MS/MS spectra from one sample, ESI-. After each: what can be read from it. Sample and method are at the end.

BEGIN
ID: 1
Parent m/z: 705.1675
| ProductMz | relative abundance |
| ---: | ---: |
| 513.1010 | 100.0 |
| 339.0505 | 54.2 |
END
Best ion formula, uncertain: C32H33O18-. This scan alone may not settle the call. Elutes at 2.5 min. Energy setting: 30.
Structure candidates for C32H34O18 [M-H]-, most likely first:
- O=C(OC1CC(O)(C(=O)O)CC(O)C1O)C1=Cc2cc(O)c(O)cc2C(c2ccc(O)c(O)c2)C1C(=O)OC1CC(O)(C(=O)O)CC(O)C1O (25%)
- none of these (75%)

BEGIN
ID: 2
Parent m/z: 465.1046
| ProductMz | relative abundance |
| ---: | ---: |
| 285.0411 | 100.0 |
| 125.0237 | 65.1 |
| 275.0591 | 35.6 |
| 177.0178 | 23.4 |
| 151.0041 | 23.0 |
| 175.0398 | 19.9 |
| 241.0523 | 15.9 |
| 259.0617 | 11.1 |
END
Likely Taxifolin 7-glucoside, O=C1c2c(O)cc(OC3OC(CO)C(O)C(O)C3O)cc2OC(c2ccc(O)c(O)c2)C1O or a close isomer (C21H22O12, [M-H]-). Likely class: Flavonoids. Elutes at 2.5 min. Energy setting: 30.

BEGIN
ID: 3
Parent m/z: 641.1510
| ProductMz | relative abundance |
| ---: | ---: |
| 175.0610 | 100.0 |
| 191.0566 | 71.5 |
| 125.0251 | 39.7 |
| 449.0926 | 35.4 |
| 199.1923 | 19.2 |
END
Best ion formula, uncertain: C31H29O15-. This scan alone may not settle the call. Elutes at 2.5 min. Energy setting: 30.

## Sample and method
Organism: Ipomoea batatas
Instrument: Shimadzu LCMS-9030
Preparation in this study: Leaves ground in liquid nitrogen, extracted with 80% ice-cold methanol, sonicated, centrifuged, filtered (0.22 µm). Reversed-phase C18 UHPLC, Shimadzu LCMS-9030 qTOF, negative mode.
Strain: Bellevue
Method: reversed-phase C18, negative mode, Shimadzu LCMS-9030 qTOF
Extract: 80% methanol
Material: leaves
This injection: sample source: leaves Biological Replication
Project: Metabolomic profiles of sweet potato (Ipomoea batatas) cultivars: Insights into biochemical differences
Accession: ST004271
